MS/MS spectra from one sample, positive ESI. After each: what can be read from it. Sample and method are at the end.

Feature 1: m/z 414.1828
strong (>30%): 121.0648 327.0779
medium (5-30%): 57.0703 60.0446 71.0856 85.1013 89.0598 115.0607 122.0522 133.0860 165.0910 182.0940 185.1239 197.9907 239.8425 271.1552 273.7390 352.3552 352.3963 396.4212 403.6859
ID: No formula scored well. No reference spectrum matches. It comes off at 467 s.

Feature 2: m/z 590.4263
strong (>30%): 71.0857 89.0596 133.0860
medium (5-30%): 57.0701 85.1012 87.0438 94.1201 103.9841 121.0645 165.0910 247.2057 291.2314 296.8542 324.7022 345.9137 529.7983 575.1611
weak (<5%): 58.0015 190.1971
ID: Fragment formulas: 291.2314 C19H31O2+, 85.1012 C6H13+, 71.0857 C5H11+. [M+NH4]+ of C31H56O9; a weak lead is CCCCCCCCCc1ccc(OCCOCCOCCOCCOCCOCCOCCOCCO)cc1 or something close to it. Class: Phenol ethers. Estimated probability 0.53. It comes off at 465 s.
Structure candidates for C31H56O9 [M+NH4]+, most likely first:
  CCCCCCCCCc1ccc(OCCOCCOCCOCCOCCOCCOCCOCCO)cc1 0.42
  CCCCCCC(C)(C)c1ccc(OCCOCCOCCOCCOCCOCCOCCOCCO)cc1 0.07
  CCC(C)CCC(CC)c1ccc(OCCOCCOCCOCCOCCOCCOCCOCCO)cc1 0.03
  not listed 0.48

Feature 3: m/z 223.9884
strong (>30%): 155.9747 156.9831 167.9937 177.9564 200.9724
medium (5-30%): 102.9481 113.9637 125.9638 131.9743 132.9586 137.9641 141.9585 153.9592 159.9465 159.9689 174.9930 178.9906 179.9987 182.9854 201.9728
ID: Likely inorganic or metal-containing ion. Estimated probability 0.80. It comes off at 465 s.

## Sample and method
Mass spectrometer: Q Exactive
Run type: blank
Method: LC-MS/MS, Q Exactive, DDA
Dataset: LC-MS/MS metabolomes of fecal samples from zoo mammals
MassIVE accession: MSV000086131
